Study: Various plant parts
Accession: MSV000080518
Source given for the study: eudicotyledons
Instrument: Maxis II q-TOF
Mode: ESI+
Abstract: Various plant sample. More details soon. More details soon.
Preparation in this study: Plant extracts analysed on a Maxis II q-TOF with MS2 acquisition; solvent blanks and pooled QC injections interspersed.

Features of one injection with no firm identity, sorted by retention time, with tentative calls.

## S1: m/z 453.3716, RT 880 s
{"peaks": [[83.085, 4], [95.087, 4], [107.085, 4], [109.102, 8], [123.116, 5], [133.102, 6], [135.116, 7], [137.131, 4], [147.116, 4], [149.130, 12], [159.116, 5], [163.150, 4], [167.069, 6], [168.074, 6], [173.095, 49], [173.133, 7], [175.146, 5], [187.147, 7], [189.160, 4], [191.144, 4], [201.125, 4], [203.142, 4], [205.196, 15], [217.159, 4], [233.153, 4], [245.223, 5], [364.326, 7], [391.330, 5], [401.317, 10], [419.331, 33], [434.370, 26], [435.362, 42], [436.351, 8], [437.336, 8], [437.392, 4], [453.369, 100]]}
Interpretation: Tentative composition C31H49O2+.
Annotated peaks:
  m/z 83.085 C6H11+
  m/z 95.087 C7H11+
  m/z 107.085 C8H11+
  m/z 109.102 C8H13+
  m/z 133.102 C10H13+
  m/z 137.131 C10H17+
  m/z 147.116 C11H15+
  m/z 159.116 C12H15+
  m/z 173.095 C12H13O+
  m/z 173.133 C13H17+
  m/z 175.146 C13H19+
  m/z 187.147 C14H19+
  m/z 191.144 C13H19O+
  m/z 201.125 C14H17O+
  m/z 203.142 C14H19O+
  m/z 205.196 C15H25+
  m/z 217.159 C15H21O+
  m/z 233.153 C15H21O2+
  m/z 401.317 C30H41+ loss of CH8O2
  m/z 419.331 C30H43O+ loss of CH6O
  m/z 435.362 C31H47O+ loss of H2O
  m/z 437.336 C30H45O2+ loss of CH4
  m/z 453.369 C31H49O2+ (precursor)

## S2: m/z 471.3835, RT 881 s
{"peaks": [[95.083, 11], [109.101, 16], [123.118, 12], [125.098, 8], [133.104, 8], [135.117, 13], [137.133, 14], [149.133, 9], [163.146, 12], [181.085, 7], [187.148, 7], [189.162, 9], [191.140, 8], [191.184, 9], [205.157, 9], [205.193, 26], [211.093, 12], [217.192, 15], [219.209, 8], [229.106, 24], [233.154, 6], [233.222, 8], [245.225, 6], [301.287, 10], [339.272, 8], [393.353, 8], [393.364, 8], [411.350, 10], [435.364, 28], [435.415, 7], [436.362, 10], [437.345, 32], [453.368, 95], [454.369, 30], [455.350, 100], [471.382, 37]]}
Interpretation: Ion C31H51O3+, likely [M+H]+ of C31H50O3; structure open.
Annotated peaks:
  m/z 109.101 C8H13+
  m/z 125.098 C8H13O+
  m/z 137.133 C10H17+
  m/z 181.085 C10H13O3+
  m/z 187.148 C14H19+
  m/z 191.140 C13H19O+
  m/z 205.157 C14H21O+
  m/z 205.193 C15H25+
  m/z 219.209 C16H27+
  m/z 233.154 C15H21O2+
  m/z 245.225 C18H29+
  m/z 301.287 C22H37+
  m/z 393.353 C29H45+ loss of C2H6O3
  m/z 435.364 C31H47O+ loss of 2 H2O
  m/z 437.345 C30H45O2+ loss of CH6O
  m/z 453.368 C31H49O2+ loss of H2O
  m/z 455.350 C30H47O3+ loss of CH4
  m/z 471.382 C31H51O3+ (precursor)

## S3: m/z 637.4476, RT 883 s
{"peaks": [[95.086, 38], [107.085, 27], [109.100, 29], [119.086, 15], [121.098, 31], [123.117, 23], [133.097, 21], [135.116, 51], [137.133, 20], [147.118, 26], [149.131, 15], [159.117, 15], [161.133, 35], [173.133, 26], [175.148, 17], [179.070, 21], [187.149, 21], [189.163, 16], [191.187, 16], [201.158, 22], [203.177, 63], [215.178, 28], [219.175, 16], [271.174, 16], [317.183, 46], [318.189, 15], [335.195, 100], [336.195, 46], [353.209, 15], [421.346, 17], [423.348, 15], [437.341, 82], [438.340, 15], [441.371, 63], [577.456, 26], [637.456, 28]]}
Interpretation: Composition C40H61O6+; not identified further. Another ion of the same compound would help confirm this.
Annotated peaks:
  m/z 95.086 C7H11+
  m/z 107.085 C8H11+
  m/z 109.100 C8H13+
  m/z 119.086 C9H11+
  m/z 137.133 C10H17+
  m/z 147.118 C11H15+
  m/z 159.117 C12H15+
  m/z 173.133 C13H17+
  m/z 175.148 C13H19+
  m/z 179.070 C10H11O3+
  m/z 187.149 C14H19+
  m/z 215.178 C16H23+
  m/z 219.175 C15H23O+
  m/z 353.209 C23H29O3+
  m/z 421.346 C30H45O+
  m/z 423.348 C26H47O4+
  m/z 437.341 C30H45O2+
  m/z 441.371 C30H49O2+

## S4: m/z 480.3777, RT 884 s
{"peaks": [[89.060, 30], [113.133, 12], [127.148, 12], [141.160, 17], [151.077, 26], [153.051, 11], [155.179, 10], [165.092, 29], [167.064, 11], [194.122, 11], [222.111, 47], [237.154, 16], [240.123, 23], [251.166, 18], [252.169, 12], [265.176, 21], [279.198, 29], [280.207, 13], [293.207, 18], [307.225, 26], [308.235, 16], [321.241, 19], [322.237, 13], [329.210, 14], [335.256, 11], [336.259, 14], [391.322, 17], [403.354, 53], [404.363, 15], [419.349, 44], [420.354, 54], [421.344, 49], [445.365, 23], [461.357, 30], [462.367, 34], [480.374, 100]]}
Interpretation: Precursor loses H2O to 462.367, C2H4O2 to 420.354. Low-mass fragments fit 155.179 C11H23+, 127.148 C9H19+, 113.133 C8H17+, 89.060 C4H9O2+. Possible markers: 89.060 (polyethylene glycol unit). Candidate ion formulas, none certain: C27H50N3O4+ (96% of fragment height). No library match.

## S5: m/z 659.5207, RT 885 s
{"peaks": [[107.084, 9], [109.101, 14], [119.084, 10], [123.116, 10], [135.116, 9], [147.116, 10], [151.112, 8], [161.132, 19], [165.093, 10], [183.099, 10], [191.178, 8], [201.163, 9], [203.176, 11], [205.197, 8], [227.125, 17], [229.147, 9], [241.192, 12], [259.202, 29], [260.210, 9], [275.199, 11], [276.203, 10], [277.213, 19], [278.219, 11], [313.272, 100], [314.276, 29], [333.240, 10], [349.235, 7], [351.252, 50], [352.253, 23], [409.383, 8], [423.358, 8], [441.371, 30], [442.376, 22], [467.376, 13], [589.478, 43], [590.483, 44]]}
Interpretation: Tentative composition C36H71N2O8+. Another ion of the same compound would help confirm this.
Annotated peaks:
  m/z 107.084 C8H11+
  m/z 109.101 C8H13+
  m/z 119.084 C9H11+
  m/z 147.116 C11H15+
  m/z 151.112 C10H15O+
  m/z 201.163 C15H21+
  m/z 205.197 C15H25+
  m/z 313.272 C19H37O3+
  m/z 409.383 C25H49N2O2+
  m/z 423.358 C25H47N2O3+
  m/z 441.371 C25H49N2O4+
  m/z 467.376 C28H51O5+
  m/z 589.478 C32H65N2O7+ loss of C4H6O

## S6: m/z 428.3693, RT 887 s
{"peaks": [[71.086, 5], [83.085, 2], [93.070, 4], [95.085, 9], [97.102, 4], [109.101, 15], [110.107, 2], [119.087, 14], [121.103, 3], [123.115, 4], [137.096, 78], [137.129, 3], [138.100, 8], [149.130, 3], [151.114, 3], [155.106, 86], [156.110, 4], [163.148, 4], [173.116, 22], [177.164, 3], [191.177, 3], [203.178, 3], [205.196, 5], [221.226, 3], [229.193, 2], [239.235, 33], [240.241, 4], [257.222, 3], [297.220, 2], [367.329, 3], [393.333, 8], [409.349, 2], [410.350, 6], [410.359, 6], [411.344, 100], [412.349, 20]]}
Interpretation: Tentative composition C25H50NO4+.
Annotated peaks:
  m/z 71.086 C5H11+
  m/z 93.070 C7H9+
  m/z 95.085 C7H11+
  m/z 97.102 C7H13+
  m/z 109.101 C8H13+
  m/z 119.087 C9H11+
  m/z 137.096 C9H13O+
  m/z 155.106 C9H15O2+
  m/z 173.116 C9H17O3+
  m/z 205.196 C15H25+
  m/z 239.235 C16H31O+
  m/z 393.333 C25H45O3+ loss of H2O + NH3
  m/z 410.359 C25H48NO3+ loss of H2O
  m/z 411.344 C25H47O4+ loss of NH3

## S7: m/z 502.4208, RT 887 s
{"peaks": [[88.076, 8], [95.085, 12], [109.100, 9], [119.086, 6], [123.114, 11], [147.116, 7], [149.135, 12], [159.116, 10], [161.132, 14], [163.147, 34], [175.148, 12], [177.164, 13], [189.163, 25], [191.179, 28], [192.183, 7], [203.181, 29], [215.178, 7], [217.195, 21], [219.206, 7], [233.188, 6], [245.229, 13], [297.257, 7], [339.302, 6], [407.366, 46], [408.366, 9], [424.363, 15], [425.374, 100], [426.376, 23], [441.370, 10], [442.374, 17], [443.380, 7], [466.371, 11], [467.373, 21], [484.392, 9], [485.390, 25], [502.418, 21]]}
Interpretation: Tentative composition C32H56NO3+.
Annotated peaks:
  m/z 88.076 C4H10NO+
  m/z 95.085 C7H11+
  m/z 109.100 C8H13+
  m/z 119.086 C9H11+
  m/z 147.116 C11H15+
  m/z 159.116 C12H15+
  m/z 175.148 C13H19+
  m/z 177.164 C13H21+
  m/z 215.178 C16H23+
  m/z 217.195 C16H25+
  m/z 233.188 C16H25O+
  m/z 297.257 C22H33+
  m/z 339.302 C25H39+
  m/z 407.366 C30H47+ loss of C2H9NO3
  m/z 408.366 C29H46N+ loss of C3H10O3
  m/z 425.374 C30H49O+ loss of C2H7NO2
  m/z 441.370 C30H49O2+ loss of C2H7NO

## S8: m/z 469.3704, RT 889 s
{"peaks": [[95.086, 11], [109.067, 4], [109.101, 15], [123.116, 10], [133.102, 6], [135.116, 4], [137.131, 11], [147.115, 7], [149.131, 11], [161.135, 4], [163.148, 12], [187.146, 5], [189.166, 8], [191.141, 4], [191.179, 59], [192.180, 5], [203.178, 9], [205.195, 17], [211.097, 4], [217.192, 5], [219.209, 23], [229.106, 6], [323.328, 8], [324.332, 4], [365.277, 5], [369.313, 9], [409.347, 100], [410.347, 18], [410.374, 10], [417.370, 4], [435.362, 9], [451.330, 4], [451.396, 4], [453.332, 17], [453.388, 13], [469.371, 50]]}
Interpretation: Tentative composition C31H49O3+.
Annotated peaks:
  m/z 95.086 C7H11+
  m/z 109.101 C8H13+
  m/z 133.102 C10H13+
  m/z 137.131 C10H17+
  m/z 147.115 C11H15+
  m/z 187.146 C14H19+
  m/z 191.141 C13H19O+
  m/z 205.195 C15H25+
  m/z 219.209 C16H27+
  m/z 323.328 C22H43O+
  m/z 369.313 C26H41O+
  m/z 409.347 C29H45O+ loss of C2H4O2
  m/z 453.332 C30H45O3+ loss of CH4
  m/z 469.371 C31H49O3+ (precursor)
